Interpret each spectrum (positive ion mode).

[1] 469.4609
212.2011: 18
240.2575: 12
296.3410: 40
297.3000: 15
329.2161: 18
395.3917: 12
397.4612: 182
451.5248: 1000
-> Ion formula probably C30H61O3+. This ion alone may not settle the call. Eluted at 3691 s.

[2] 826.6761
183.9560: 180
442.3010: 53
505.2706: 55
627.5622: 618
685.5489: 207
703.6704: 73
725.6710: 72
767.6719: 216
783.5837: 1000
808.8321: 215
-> Ion formula probably C48H92NO9+. This scan alone may not settle the call. Eluted at 3626 s.

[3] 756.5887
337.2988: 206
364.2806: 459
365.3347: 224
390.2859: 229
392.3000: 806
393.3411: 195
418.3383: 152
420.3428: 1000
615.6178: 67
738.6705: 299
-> Ion formula probably C43H83NO7P+. Eluted at 3697 s.

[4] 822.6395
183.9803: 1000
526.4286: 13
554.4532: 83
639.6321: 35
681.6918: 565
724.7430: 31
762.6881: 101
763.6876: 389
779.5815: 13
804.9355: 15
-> Ion formula probably C48H89NO7P+. This scan alone may not settle the call. Eluted at 3658 s.

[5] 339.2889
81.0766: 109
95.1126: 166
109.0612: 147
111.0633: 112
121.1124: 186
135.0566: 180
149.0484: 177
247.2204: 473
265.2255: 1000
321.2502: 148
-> The ion is C21H39O3+. This scan alone may not settle the call. Much of the strong signal is not assigned to this ion. Eluted at 3688 s.

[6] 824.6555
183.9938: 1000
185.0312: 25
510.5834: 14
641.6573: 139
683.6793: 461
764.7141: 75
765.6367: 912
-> Ion formula probably C48H91NO7P+. Eluted at 3647 s.
Fragment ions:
  641.6573 C45H85O+
  765.6367 C46H88NO5P+•

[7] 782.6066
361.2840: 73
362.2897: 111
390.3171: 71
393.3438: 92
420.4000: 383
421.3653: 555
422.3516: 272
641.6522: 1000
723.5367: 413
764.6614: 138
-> Ion formula probably C45H85NO7P+. This scan alone may not settle the call. Eluted at 3664 s.

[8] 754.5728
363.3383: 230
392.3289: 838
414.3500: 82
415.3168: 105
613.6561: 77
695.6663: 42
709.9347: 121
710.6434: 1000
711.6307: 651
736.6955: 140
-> Ion formula probably C43H81NO7P+. Much of the strong signal is not assigned to this ion. Eluted at 3639 s.

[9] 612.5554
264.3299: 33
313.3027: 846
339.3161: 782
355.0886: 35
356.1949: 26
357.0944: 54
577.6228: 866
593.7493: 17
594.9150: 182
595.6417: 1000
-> Ion formula probably C37H74NO5+. This scan alone may not settle the call. Much of the strong signal is not assigned to this ion. Eluted at 3672 s.

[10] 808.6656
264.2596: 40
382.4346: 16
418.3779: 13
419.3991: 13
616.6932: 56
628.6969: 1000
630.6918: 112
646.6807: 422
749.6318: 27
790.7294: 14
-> The ion is C48H90NO8+. This scan alone may not settle the call. Much of the strong signal is not assigned to this ion. Eluted at 3623 s.

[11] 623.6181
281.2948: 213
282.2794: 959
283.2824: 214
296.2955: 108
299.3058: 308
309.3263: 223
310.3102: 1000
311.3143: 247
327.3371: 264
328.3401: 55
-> Ion formula probably C38H79N4O2+. This scan alone may not settle the call. Estimated probability 0.72. Eluted at 3611 s.
Chance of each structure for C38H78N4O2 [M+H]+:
  CCCCCCCCCCCCCCCC(=O)NCCNCCNCCNC(=O)CCCCCCCCCCCCCCC 0.27
  not listed 0.73
Fragment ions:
  281.2948 C18H37N2+
  282.2794 C18H36NO+
  296.2955 C19H38NO+
  299.3058 C18H39N2O+
  309.3263 C20H41N2+
  310.3102 C20H40NO+
  327.3371 C20H43N2O+

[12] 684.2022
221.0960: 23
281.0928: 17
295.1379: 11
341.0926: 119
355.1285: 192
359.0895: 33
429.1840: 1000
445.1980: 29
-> Likely siloxane background ion. This scan alone may not settle the call. Estimated probability 0.93. Eluted at 3675 s.

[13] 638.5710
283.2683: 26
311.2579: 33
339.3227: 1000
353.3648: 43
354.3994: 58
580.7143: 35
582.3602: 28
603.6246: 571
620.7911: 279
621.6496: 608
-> Ion formula probably C39H76NO5+. This scan alone may not settle the call. Much of the strong signal is not assigned to this ion. Eluted at 3693 s.

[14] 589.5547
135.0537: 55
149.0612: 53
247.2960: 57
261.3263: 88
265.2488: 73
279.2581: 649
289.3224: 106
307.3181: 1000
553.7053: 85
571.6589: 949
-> The ion is C39H73O3+. This scan alone may not settle the call. Eluted at 3632 s.

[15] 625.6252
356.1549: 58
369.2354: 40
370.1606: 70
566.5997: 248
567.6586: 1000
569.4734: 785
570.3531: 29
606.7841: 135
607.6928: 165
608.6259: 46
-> Likely inorganic or metal-containing ion. This scan alone may not settle the call. Estimated probability 0.78. Eluted at 3622 s.

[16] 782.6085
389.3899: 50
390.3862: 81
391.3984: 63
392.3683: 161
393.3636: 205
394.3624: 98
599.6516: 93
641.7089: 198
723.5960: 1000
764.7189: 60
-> Ion formula probably C45H85NO7P+. This scan alone may not settle the call. Eluted at 3607 s.

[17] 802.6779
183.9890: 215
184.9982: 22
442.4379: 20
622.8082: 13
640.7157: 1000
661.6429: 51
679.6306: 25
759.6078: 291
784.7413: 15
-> Ion formula probably C46H92NO9+. This scan alone may not settle the call. Much of the strong signal is not assigned to this ion. Eluted at 3682 s.

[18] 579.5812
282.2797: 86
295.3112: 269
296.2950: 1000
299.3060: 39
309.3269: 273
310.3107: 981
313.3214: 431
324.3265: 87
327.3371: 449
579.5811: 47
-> [M+H]+ of C37H74N2O2; probably N-[2-(heptadecanoylamino)ethyl]octadecanamide, CCCCCCCCCCCCCCCCCC(=O)NCCNC(=O)CCCCCCCCCCCCCCCC or a near isomer. Estimated probability 0.74. Eluted at 3700 s.
Chance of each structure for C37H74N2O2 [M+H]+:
  N-[2-(heptadecanoylamino)ethyl]octadecanamide, CCCCCCCCCCCCCCCCCC(=O)NCCNC(=O)CCCCCCCCCCCCCCCC 0.74
  not listed 0.26
Fragment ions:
  282.2797 C18H36NO+
  295.3112 C19H39N2+
  296.2950 C19H38NO+
  309.3269 C20H41N2+
  310.3107 C20H40NO+
  313.3214 C19H41N2O+
  324.3265 C21H42NO+
  327.3371 C20H43N2O+
  579.5811 C37H75N2O2+ precursor

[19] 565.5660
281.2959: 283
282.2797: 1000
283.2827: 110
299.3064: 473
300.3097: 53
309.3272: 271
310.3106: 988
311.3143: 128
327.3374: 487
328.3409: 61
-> [M+H]+ of C36H72N2O2; probably N-[2-(hexadecanoylamino)ethyl]octadecanamide, CCCCCCCCCCCCCCCCCC(=O)NCCNC(=O)CCCCCCCCCCCCCCC or a near isomer. Estimated probability 0.73. Eluted at 3609 s.
Chance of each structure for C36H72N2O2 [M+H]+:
  N-[2-(hexadecanoylamino)ethyl]octadecanamide, CCCCCCCCCCCCCCCCCC(=O)NCCNC(=O)CCCCCCCCCCCCCCC 0.73
  not listed 0.27
Fragment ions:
  281.2959 C18H37N2+
  282.2797 C18H36NO+
  299.3064 C18H39N2O+
  309.3272 C20H41N2+
  310.3106 C20H40NO+
  327.3374 C20H43N2O+

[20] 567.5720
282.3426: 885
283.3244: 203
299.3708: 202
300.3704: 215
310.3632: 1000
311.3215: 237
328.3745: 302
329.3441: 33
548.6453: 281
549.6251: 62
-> Ion formula probably C36H73N2O2+. The selected precursor is its M+2 isotope peak. Eluted at 3616 s.

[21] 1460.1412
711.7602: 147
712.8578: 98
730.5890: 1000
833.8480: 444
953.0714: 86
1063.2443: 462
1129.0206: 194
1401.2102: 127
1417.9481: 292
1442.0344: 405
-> Ion formula probably C82H161N2O14P2+. This ion alone may not settle the call. Much of the strong signal is not assigned to this ion. Eluted at 3636 s.

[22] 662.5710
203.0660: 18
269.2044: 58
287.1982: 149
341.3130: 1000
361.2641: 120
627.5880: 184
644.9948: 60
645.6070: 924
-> Ion formula probably C41H76NO5+. This scan alone may not settle the call. Much of the strong signal is not assigned to this ion. Eluted at 3702 s.

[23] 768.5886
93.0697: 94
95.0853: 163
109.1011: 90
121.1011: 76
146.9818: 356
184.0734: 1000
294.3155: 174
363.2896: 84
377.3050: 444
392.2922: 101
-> Probably PC O-36:4, C44H82NO7P, as [M+H]+. Estimated probability 0.74. Eluted at 3664 s.
Fragment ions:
  93.0697 C7H9+
  95.0853 C7H11+
  109.1011 C8H13+
  121.1011 C9H13+
  184.0734 C5H15NO4P+
  294.3155 C20H40N+
  363.2896 C23H39O3+
  377.3050 C24H41O3+
  392.2922 C20H43NO4P+

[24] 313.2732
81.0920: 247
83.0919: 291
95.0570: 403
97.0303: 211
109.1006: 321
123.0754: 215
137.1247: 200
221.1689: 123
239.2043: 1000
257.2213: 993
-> Ion formula probably C19H37O3+. This scan alone may not settle the call. Much of the strong signal is not assigned to this ion. Eluted at 3663 s.

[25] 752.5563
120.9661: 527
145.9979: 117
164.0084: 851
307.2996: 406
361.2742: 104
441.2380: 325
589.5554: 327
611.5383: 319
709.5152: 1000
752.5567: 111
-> Neutral losses: C2H8NO4P to 611.5383. Eluted at 3647 s.

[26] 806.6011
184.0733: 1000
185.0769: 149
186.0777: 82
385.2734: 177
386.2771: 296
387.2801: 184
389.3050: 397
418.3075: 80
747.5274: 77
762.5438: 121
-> Ion formula probably C47H85NO7P+. This scan alone may not settle the call. Estimated probability 0.71. Eluted at 3632 s.
Fragment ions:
  184.0733 C5H15NO4P+
  385.2734 C25H37O3+
  389.3050 C25H41O3+
  418.3075 C22H45NO4P+
  762.5438 C44H77NO7P+

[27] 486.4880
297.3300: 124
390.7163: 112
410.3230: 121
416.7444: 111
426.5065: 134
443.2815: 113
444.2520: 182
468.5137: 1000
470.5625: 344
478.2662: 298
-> Ion formula probably C30H64NO3+. This scan alone may not settle the call. Much of the strong signal is not assigned to this ion. Eluted at 3679 s.

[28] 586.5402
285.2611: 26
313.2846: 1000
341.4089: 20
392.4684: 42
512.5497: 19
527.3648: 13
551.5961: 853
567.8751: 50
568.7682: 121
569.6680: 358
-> The ion is C35H72NO5+. This scan alone may not settle the call. Much of the strong signal is not assigned to this ion. Eluted at 3661 s.

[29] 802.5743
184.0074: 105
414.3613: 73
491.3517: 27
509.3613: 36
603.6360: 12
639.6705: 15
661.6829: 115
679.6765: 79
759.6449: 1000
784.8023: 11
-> Ion formula probably C45H82NNaO7P+. This scan alone may not settle the call. Much of the strong signal is not assigned to this ion. Eluted at 3618 s.

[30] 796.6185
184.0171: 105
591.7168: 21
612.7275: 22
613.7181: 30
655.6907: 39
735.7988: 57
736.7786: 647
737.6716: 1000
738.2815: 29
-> Ion formula probably C44H88NNaO7P+. This scan alone may not settle the call. Much of the strong signal is not assigned to this ion. Eluted at 3667 s.

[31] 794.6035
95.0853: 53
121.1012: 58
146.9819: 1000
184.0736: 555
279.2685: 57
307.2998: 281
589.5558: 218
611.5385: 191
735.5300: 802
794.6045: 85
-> Tentatively the lipid PC O-36:2 (C44H86NO7P, [M+Na]+). Estimated probability 0.66. Eluted at 3656 s.
Fragment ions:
  95.0853 C7H11+
  121.1012 C9H13+
  146.9819 C2H5NaO4P+
  279.2685 C19H35O+
  307.2998 C21H39O+
  589.5558 C39H73O3+
  735.5300 C41H77NaO7P+
  794.6045 C44H86NNaO7P+ precursor

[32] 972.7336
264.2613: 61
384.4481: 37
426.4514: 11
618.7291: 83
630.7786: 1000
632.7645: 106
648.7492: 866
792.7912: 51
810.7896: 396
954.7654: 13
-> The ion is C54H102NO13+. This scan alone may not settle the call. Much of the strong signal is not assigned to this ion. Eluted at 3697 s.

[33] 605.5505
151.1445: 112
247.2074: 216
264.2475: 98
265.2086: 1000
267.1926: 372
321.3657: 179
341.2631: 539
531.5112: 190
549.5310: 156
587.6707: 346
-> Ion formula probably C39H73O4+. Eluted at 3596 s.

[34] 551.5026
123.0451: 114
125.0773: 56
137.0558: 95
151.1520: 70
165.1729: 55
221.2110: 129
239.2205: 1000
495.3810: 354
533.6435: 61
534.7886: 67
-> Ion formula probably C35H67O4+. This scan alone may not settle the call. Eluted at 3662 s.

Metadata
Source: Homo sapiens
Mass spectrometer: LTQ Orbitrap Velos
Preparation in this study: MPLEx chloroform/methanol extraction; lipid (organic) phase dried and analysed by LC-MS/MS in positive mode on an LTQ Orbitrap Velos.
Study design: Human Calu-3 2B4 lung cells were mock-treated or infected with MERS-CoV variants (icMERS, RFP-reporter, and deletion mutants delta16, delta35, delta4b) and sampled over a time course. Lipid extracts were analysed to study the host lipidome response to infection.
Treatment: icMERS-CoV infection
Method: lipidomics, positive mode
Material: Calu-3 2B4 cells
Time: 12 hours
Project: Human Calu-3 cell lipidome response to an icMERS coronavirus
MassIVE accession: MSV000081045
